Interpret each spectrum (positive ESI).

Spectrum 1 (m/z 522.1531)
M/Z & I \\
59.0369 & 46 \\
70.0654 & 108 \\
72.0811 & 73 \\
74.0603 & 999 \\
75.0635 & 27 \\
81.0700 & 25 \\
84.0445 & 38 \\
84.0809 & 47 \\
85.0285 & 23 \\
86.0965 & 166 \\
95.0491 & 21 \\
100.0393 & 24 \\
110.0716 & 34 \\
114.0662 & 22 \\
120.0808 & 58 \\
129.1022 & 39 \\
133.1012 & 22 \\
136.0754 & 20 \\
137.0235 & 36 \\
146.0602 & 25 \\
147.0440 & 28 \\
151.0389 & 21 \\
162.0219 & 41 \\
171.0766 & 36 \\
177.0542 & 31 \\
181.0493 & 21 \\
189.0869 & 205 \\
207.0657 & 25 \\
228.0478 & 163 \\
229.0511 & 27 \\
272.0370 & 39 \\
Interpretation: Fragments with one fitting formula: 120.0808 C8H10N+, 86.0965 C5H12N+, 74.0603 C3H8NO+, 72.0811 C4H10N+, 70.0654 C4H8N+. Possible markers: 86.0965 (leucine or isoleucine immonium). Eluted at 165 s.

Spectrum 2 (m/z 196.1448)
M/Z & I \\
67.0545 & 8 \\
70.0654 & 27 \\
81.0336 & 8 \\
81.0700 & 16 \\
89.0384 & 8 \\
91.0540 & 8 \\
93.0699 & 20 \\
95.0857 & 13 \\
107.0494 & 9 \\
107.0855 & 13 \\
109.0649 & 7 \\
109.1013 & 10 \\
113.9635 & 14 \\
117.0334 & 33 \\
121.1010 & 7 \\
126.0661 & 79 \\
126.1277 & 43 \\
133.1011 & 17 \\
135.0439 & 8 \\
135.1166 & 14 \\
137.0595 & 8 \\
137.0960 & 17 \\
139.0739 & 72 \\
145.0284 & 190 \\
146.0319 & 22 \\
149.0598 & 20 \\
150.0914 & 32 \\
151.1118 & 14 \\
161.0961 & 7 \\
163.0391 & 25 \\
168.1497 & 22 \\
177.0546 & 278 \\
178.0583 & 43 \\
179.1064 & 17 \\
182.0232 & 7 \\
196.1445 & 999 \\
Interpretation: Best ion formula, uncertain: C10H18N3O+. The call may need more than this one scan. Eluted at 165 s.

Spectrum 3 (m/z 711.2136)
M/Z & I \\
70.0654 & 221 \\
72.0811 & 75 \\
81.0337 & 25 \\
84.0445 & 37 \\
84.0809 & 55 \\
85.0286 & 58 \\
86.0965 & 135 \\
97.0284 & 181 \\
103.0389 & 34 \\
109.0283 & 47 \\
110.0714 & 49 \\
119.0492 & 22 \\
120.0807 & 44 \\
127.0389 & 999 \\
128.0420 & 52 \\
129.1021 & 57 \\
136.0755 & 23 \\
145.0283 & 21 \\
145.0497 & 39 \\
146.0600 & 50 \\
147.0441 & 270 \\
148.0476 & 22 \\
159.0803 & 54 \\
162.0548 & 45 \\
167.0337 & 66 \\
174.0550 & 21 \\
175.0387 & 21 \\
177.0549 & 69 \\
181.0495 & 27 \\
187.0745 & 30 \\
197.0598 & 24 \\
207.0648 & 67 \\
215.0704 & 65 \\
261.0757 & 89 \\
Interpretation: Fragments with one fitting formula: 86.0965 C5H12N+, 85.0286 C4H5O2+, 84.0809 C5H10N+, 72.0811 C4H10N+, 70.0654 C4H8N+. Possible markers: 70.0654 (proline immonium). Eluted at 165 s.

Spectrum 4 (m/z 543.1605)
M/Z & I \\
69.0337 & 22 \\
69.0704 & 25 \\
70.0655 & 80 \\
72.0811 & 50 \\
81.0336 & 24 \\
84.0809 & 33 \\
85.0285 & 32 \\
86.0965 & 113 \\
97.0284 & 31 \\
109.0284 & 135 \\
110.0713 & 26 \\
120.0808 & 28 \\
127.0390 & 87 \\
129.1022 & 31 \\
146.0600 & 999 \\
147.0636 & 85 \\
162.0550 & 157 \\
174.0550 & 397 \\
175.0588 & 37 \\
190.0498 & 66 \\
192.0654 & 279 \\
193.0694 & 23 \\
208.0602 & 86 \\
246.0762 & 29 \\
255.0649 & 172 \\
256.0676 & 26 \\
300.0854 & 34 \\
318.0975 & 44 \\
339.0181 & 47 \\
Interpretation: Fragments with one fitting formula: 86.0965 C5H12N+, 72.0811 C4H10N+, 70.0655 C4H8N+. Eluted at 166 s.

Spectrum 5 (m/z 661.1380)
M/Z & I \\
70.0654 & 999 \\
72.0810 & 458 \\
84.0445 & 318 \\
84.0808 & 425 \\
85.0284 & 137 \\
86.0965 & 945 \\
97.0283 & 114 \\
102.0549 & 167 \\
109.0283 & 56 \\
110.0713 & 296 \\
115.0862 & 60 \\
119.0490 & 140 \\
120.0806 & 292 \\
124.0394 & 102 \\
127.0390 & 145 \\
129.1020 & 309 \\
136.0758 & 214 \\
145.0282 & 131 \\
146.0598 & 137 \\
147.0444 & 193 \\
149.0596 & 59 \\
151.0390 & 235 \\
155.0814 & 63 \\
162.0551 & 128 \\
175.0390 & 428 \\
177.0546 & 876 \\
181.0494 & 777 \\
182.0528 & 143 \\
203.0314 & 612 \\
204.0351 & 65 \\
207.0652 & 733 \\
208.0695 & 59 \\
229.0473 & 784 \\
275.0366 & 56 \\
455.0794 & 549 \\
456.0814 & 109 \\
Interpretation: Fragments with one fitting formula: 120.0806 C8H10N+, 115.0862 C5H11N2O+, 102.0549 C4H8NO2+, 86.0965 C5H12N+, 85.0284 C4H5O2+, 84.0808 C5H10N+, 84.0445 C4H6NO+, 72.0810 C4H10N+, 70.0654 C4H8N+. Possible markers: 120.0806 (phenylalanine immonium), 86.0965 (leucine or isoleucine immonium), 84.0808 (lysine or pipecolate immonium). Eluted at 167 s.

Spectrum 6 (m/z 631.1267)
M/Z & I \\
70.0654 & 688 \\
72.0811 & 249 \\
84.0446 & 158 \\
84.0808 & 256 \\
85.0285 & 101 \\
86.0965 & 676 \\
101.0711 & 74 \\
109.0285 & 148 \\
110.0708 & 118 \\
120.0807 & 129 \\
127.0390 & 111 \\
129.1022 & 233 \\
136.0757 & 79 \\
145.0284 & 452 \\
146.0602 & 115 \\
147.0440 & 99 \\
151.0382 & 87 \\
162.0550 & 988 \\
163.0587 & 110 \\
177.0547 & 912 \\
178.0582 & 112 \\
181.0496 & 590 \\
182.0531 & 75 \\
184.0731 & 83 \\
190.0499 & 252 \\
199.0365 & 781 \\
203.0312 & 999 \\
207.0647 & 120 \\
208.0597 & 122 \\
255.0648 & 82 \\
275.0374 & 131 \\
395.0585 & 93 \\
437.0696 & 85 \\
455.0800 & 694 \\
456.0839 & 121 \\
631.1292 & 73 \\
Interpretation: Fragments with one fitting formula: 120.0807 C8H10N+, 110.0708 C5H8N3+, 101.0711 C4H9N2O+, 86.0965 C5H12N+, 85.0285 C4H5O2+, 84.0808 C5H10N+, 84.0446 C4H6NO+, 72.0811 C4H10N+, 70.0654 C4H8N+. Possible markers: 84.0808 (lysine or pipecolate immonium), 84.0446 (glutamate or glutamine fragment), 70.0654 (proline immonium). Eluted at 169 s.

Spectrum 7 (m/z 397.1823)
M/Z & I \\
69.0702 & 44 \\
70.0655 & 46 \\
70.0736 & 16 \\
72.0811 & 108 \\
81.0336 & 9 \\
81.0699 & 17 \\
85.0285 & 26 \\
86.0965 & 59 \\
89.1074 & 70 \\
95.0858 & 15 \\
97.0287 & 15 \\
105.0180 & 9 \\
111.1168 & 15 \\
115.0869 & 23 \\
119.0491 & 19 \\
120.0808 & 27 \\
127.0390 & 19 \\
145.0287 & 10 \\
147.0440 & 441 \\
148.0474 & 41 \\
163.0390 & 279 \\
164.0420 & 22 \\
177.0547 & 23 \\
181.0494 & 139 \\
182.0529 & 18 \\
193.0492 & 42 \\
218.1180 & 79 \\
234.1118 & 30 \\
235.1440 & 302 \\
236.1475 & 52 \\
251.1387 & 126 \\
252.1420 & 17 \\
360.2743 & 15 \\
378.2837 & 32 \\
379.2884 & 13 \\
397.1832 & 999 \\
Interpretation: Fragments with one fitting formula: 120.0808 C8H10N+, 115.0869 C5H11N2O+, 89.1074 C4H13N2+, 86.0965 C5H12N+, 85.0285 C4H5O2+, 72.0811 C4H10N+, 70.0655 C4H8N+, 69.0702 C5H9+. Eluted at 169 s.

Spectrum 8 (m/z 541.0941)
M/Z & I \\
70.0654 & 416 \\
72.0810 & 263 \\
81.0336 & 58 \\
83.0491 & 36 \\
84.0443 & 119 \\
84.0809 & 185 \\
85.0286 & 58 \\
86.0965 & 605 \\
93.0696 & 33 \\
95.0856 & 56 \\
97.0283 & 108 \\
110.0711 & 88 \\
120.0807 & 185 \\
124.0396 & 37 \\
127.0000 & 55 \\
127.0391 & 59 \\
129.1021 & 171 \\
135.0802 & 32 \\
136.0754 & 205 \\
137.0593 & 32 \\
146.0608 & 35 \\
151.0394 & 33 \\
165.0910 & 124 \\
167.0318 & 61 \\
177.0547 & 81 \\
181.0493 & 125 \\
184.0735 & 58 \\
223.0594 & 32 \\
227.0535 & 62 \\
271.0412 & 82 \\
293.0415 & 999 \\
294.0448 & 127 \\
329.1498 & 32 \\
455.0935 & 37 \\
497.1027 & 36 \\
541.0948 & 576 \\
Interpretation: Fragments with one fitting formula: 120.0807 C8H10N+, 95.0856 C7H11+, 86.0965 C5H12N+, 85.0286 C4H5O2+, 84.0809 C5H10N+, 84.0443 C4H6NO+, 72.0810 C4H10N+, 70.0654 C4H8N+. Possible markers: 120.0807 (phenylalanine immonium), 84.0809 (lysine or pipecolate immonium), 70.0654 (proline immonium). Eluted at 169 s.

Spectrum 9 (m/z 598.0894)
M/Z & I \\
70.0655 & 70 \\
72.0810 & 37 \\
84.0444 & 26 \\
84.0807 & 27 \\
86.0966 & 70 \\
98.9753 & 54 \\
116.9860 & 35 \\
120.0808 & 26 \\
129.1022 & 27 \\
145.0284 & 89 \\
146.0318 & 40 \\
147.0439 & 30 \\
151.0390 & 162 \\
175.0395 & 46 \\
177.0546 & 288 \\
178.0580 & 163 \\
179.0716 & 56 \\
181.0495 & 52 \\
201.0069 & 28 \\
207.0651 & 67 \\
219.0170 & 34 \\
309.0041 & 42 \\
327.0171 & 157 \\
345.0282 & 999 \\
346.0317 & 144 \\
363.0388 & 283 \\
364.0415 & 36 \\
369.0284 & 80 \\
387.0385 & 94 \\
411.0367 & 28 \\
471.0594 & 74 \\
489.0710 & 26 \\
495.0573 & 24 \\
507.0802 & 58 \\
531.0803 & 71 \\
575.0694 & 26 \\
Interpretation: Fragments with one fitting formula: 86.0966 C5H12N+, 70.0655 C4H8N+. Eluted at 172 s.

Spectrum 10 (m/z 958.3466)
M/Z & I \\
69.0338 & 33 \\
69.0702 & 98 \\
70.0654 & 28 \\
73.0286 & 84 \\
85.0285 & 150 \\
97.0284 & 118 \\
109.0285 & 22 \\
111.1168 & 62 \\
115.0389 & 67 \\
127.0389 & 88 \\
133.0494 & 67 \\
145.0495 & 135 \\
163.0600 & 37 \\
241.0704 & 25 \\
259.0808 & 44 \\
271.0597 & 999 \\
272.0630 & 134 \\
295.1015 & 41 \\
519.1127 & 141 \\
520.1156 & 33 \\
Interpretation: Fragments with one fitting formula: 115.0389 C5H7O3+, 111.1168 C8H15+, 85.0285 C4H5O2+, 73.0286 C3H5O2+, 69.0702 C5H9+. Eluted at 174 s.

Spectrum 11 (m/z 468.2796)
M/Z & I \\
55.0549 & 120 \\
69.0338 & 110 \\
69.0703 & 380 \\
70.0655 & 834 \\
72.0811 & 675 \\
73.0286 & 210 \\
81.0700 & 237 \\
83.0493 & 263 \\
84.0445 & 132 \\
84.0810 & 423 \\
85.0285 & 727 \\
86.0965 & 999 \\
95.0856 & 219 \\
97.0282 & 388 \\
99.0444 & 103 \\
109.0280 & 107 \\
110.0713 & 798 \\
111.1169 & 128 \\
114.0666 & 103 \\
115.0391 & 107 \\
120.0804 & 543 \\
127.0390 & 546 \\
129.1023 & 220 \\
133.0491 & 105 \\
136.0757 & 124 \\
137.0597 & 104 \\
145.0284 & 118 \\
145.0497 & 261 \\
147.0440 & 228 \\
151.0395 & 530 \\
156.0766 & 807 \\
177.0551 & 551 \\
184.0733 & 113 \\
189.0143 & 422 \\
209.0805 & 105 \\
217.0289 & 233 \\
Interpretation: Fragments with one fitting formula: 120.0804 C8H10N+, 115.0391 C5H7O3+, 111.1169 C8H15+, 99.0444 C5H7O2+, 95.0856 C7H11+, 86.0965 C5H12N+, 85.0285 C4H5O2+, 84.0810 C5H10N+, 84.0445 C4H6NO+, 81.0700 C6H9+, 73.0286 C3H5O2+, 72.0811 C4H10N+, 70.0655 C4H8N+, 69.0703 C5H9+, 69.0338 C4H5O+, 55.0549 C4H7+. Possible markers: 120.0804 (phenylalanine immonium), 84.0810 (lysine or pipecolate immonium), 70.0655 (proline immonium). Eluted at 174 s.

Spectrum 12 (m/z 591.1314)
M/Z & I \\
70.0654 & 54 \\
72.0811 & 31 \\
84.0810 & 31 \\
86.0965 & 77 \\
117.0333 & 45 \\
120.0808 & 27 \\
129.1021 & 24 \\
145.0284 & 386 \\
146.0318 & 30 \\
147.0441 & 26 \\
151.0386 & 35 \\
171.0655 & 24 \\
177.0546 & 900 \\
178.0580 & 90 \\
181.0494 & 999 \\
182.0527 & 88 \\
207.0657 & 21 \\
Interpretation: Fragments with one fitting formula: 86.0965 C5H12N+, 70.0654 C4H8N+. Eluted at 175 s.

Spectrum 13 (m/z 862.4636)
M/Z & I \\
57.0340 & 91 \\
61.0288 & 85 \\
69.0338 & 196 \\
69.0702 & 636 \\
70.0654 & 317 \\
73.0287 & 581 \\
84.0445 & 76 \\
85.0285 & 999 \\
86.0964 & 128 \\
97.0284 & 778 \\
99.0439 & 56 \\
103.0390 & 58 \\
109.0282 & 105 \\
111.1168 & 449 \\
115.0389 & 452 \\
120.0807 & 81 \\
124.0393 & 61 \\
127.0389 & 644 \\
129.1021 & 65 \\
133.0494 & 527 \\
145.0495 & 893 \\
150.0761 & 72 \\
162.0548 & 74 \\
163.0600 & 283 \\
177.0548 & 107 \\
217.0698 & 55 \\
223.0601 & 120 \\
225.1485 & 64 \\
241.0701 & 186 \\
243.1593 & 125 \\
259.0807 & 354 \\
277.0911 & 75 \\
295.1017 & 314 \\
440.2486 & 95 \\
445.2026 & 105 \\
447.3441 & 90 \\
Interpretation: Best ion formula, uncertain: C38H72NO20+. Estimated probability 0.54. Eluted at 175 s.
Peak assignments: 447.3441 C28H47O4+ | 445.2026 C28H29O5+ | 440.2486 C19H38NO10+ | 295.1017 C11H19O9+ | 277.0911 C11H17O8+ | 259.0807 C11H15O7+ | 243.1593 C13H23O4+ | 241.0701 C11H13O6+ | 225.1485 C13H21O3+ | 223.0601 C11H11O5+ | 217.0698 C9H13O6+ | 177.0548 C10H9O3+ | 163.0600 C6H11O5+ | 162.0548 C9H8NO2+ | 150.0761 C5H12NO4+ | 145.0495 C6H9O4+ | 133.0494 C5H9O4+ | 127.0389 C6H7O3+ | 115.0389 C5H7O3+ | 111.1168 C8H15+ | 109.0282 C6H5O2+ | 103.0390 C4H7O3+ | 99.0439 C5H7O2+ | 97.0284 C5H5O2+ | 85.0285 C4H5O2+ | 73.0287 C3H5O2+ | 69.0702 C5H9+ | 69.0338 C4H5O+ | 61.0288 C2H5O2+ | 57.0340 C3H5O+

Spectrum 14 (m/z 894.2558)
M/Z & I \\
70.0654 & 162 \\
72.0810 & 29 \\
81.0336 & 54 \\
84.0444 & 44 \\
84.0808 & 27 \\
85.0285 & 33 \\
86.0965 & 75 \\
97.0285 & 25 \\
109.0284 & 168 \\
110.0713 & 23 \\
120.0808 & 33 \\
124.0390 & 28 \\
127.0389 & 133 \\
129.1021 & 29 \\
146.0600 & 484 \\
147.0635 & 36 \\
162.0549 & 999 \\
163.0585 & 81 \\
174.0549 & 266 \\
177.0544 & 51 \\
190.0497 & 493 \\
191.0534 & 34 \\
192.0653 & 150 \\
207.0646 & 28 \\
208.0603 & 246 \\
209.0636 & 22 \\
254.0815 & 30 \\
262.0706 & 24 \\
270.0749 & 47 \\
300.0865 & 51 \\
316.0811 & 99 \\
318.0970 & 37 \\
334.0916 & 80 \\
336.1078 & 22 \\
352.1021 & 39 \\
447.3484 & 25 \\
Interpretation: Fragments with one fitting formula: 86.0965 C5H12N+, 70.0654 C4H8N+. Possible markers: 70.0654 (proline immonium). Eluted at 176 s.

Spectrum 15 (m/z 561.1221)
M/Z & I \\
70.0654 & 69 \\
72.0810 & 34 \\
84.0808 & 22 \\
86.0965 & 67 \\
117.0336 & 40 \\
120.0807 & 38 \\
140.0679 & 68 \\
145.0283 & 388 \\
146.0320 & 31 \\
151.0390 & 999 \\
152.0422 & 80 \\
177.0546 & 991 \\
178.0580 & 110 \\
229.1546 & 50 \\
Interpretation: Best ion formula, uncertain: C26H25O14+. Estimated probability 0.56. Eluted at 176 s.
Peak assignments: 177.0546 C10H9O3+ | 151.0390 C8H7O3+ | 145.0283 C9H5O2+

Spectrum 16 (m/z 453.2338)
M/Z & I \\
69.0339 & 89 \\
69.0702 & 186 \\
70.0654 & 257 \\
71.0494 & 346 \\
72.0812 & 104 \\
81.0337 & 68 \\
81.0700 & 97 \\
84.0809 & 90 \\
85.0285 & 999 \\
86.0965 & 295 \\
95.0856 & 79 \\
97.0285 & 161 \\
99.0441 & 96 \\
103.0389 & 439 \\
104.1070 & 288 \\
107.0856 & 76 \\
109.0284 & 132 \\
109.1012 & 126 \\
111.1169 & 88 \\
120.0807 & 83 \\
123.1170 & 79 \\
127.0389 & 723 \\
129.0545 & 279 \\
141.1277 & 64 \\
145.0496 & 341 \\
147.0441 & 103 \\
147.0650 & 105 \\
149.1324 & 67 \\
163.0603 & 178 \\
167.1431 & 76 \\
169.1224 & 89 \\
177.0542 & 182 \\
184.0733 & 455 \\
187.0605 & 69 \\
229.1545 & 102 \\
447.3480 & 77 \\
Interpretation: Fragments with one fitting formula: 149.1324 C11H17+, 141.1277 C9H17O+, 123.1170 C9H15+, 120.0807 C8H10N+, 111.1169 C8H15+, 109.1012 C8H13+, 107.0856 C8H11+, 104.1070 C5H14NO+, 103.0389 C4H7O3+, 95.0856 C7H11+, 86.0965 C5H12N+, 85.0285 C4H5O2+, 84.0809 C5H10N+, 81.0700 C6H9+, 72.0812 C4H10N+, 71.0494 C4H7O+, 70.0654 C4H8N+, 69.0702 C5H9+, 69.0339 C4H5O+. Possible markers: 104.1070 (choline), 70.0654 (proline immonium). Eluted at 178 s.

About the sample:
Organism: Mus musculus
Acquired on: Q Exactive
Preparation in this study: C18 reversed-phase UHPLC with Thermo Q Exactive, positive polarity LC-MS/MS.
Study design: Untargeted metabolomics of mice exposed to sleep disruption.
Treatment: sleep disruption (group not specified)
Strain: C57BL/6N
Method: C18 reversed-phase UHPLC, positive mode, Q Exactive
Project: ONR MouseStudy
